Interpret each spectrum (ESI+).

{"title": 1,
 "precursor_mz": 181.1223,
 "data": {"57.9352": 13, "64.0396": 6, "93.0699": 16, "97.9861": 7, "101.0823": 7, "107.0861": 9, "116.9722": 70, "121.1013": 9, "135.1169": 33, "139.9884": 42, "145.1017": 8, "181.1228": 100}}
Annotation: Likely Dihydroactinidiolide, CC1(C)CCCC2(C)OC(=O)C=C12 (C11H16O2, [M+H]+). RT 17.0 min.

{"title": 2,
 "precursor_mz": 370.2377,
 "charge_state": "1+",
 "data": {"159.0801": [6, "C11H11O+"], "205.1011": 23, "217.1019": 9, "218.1095": 29, "219.1164": 33, "231.1171": 26, "232.1257": 10, "233.1326": 42, "244.1252": 6, "245.1330": 6, "247.1480": 7, "259.1484": [10, "C20H19+"], "273.1639": [6, "C21H21+"], "277.1592": [100, "C20H21O+"], "289.1581": 5, "303.1749": [83, "C22H23O+"], "321.1852": [86, "C22H25O2+"], "370.2370": [18, "C23H32NO3+ precursor"]}}
Annotation: C23H32NO3+; most likely C23H28O3 as [M+NH4]+. No structure assigned. Estimated probability 0.84. RT 18.3 min.

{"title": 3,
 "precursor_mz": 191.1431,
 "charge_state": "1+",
 "data": {"66.0039": 3, "78.0262": 4, "98.9669": 3, "108.0336": 3, "119.0856": [20, "C9H11+"], "131.1141": 4, "135.1169": [100, "C10H15+"], "159.1486": 4, "191.1431": [28, "C13H19O+ precursor"]}}
Annotation: C13H19O+; most likely C13H18O as [M+H]+. No structure assigned. Estimated probability 0.85. RT 18.5 min.
Candidates for C13H18O [M+H]+, with the chance of each: 3-[(1S,2S,6R,7R)-2-tricyclo[5.2.1.02,6]decanyl]prop-2-enal, O=CC=CC12CCCC1C1CCC2C1 (16%) | 2-(2,3,5,6-tetramethylphenyl)propanal, Cc1cc(C)c(C)c(C(C)C=O)c1C (8%) | 1-(2-adamantyl)prop-2-yn-1-ol, C#CC(O)C1C2CC3CC(C2)CC1C3 (5%) | other (71%)

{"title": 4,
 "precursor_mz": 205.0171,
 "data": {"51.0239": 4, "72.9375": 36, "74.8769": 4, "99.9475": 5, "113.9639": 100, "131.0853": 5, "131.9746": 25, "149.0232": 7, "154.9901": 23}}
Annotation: Likely inorganic or metal-containing ion. Estimated probability 0.80. RT 18.5 min.

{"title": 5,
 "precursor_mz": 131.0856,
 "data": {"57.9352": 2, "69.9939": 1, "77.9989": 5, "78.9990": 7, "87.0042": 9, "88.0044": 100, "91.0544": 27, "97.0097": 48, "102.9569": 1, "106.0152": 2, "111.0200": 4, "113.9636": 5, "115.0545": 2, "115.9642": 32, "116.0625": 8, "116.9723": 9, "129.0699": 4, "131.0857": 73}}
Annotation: Ion formula probably C10H11+. Some main peaks are unassigned, so the spectrum may be mixed. RT 18.4 min.

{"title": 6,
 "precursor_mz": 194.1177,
 "data": {"52.0104": 1, "56.9224": 1, "58.0655": [15, "C3H8N+"], "102.0224": 1, "107.0493": [19, "C7H7O+"], "109.9389": 1, "130.0170": 4, "135.0442": [63, "C8H7O2+"], "152.0475": 1, "194.1178": [100, "C11H16NO2+ precursor"]}}
Annotation: C11H16NO2+; most likely C11H16NO2 as [M]+. No structure assigned. Estimated probability 0.87. RT 14.8 min.
Candidates for C11H16NO2 [M]+, with the chance of each: (4-carboxyphenyl)methyl-trimethylazanium, C[N+](C)(C)Cc1ccc(C(=O)O)cc1 (52%) | (3-carboxyphenyl)methyl-trimethylazanium, C[N+](C)(C)Cc1cccc(C(=O)O)c1 (6%) | other (42%)

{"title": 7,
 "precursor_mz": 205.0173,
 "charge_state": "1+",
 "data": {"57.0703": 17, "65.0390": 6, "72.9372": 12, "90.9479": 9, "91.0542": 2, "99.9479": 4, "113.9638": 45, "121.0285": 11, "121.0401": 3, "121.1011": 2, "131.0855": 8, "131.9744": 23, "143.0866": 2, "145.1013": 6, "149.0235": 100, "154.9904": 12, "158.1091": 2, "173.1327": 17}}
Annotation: Reads as iron adduct ion (FeC7H9N4+). Estimated probability 0.57. RT 18.6 min.

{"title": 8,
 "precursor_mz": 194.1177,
 "data": {"58.0656": [12, "C3H8N+"], "107.0493": [22, "C7H7O+"], "130.0172": 4, "135.0442": [64, "C8H7O2+"], "148.0273": 1, "170.9727": 1, "172.9109": 1, "194.1178": [100, "C11H16NO2+ precursor"]}}
Annotation: C11H16NO2+; most likely C11H16NO2 as [M]+. No structure assigned. Estimated probability 0.87. RT 15.0 min.
Candidates for C11H16NO2 [M]+, with the chance of each: (4-carboxyphenyl)methyl-trimethylazanium, C[N+](C)(C)Cc1ccc(C(=O)O)cc1 (52%) | (3-carboxyphenyl)methyl-trimethylazanium, C[N+](C)(C)Cc1cccc(C(=O)O)c1 (6%) | other (42%)

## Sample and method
Source: Camellia sinensis
Instrument: Thermo Q-Exactive Focus
Time: 1 years storage
Factory: Sichuan Ya 'an Tea Factory Co. Ltd
Treatment: Jin-jian tea
Material: dark tea leaves
Study: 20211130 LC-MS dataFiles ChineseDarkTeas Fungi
